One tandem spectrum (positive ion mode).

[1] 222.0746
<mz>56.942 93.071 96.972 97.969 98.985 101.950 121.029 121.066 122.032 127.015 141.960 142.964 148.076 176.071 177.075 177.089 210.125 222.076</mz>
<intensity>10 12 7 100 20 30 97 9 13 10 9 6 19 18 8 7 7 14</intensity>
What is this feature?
Best ion formula, uncertain: C11H12NO4+. Some main peaks are unassigned, so the spectrum may be mixed. Eluted at 15.7 min.

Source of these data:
Organism: Streptomyces sp.
Preparation in this study: Extracts of broth and mycelium from cultures in medium A and GYM, some with XAD resin; Agilent 6550 Q-TOF LC-MS; data converted to mzXML.
Extract: XAD resin adsorption
Strain: CBMAI 2043
Material: culture broth
Title: Endophytic Streptomyces sp. CBMAI 2043
